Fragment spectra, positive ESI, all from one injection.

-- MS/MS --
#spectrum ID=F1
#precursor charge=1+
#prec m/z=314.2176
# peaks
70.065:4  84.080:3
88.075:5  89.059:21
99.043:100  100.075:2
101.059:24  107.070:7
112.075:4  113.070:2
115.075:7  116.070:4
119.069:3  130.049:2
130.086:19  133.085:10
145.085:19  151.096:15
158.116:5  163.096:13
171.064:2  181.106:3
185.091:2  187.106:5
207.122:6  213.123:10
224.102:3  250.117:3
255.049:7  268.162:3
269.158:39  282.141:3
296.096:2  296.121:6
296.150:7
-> C13H32NO7+; most likely C13H28O7 as [M+NH4]+. No structure assigned. This scan alone may not settle the call. Confidence 0.80. It comes off at 1.9 min.
Peak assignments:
- 269.158 C11H25O7+ (loss of C2H7N)
- 163.096 C7H15O4+
- 158.116 C8H16NO2+
- 151.096 C6H15O4+
- 145.085 C7H13O3+
- 133.085 C6H13O3+
- 115.075 C6H11O2+
- 107.070 C4H11O3+
- 101.059 C5H9O2+
- 99.043 C5H7O2+
- 89.059 C4H9O2+

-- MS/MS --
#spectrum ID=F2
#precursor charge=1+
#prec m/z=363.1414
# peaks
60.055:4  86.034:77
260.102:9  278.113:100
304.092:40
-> Ion formula C12H28O10P+; adduct and structure open. This scan alone may not settle the call. It comes off at 1.9 min.

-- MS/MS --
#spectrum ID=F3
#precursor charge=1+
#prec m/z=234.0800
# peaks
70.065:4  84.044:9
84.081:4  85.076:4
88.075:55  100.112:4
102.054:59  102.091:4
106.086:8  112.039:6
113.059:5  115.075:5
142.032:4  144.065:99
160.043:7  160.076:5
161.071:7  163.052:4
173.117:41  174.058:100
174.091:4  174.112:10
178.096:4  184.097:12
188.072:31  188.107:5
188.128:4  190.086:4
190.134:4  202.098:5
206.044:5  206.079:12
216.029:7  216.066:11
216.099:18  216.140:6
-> Mass differences fit C2H4O2 to 174.058. Candidate ion formulas, none certain: C9H16NO4S+, score 0.85. Top candidate: [M+H]+ of C9H15NO4S. If C9H16NO4S+: assigned ions: 184.097 C9H14NO3+, 174.112 C8H16NO3+, 174.058 C7H12NO2S+, 144.065 C6H10NO3+, 142.032 C6H8NOS+, 115.075 C6H11O2+, 113.059 C6H9O2+, 112.039 C5H6NO2+, 106.086 C4H12NO2+, 102.091 C5H12NO+, 102.054 C4H8NO2+, 88.075 C4H10NO+, 84.081 C5H10N+, 84.044 C4H6NO+. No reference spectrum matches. It comes off at 2.0 min.

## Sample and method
Source given for the study: environmental samples
Instrument: LTQ Orbitrap Elite
Extract: PPL solid-phase extraction
Material: seawater or river water
Site: Tijuana River
Latitude and longitude as deposited: 32.55 N, 117.08 W
Setting: river water (Tijuana River)
Method: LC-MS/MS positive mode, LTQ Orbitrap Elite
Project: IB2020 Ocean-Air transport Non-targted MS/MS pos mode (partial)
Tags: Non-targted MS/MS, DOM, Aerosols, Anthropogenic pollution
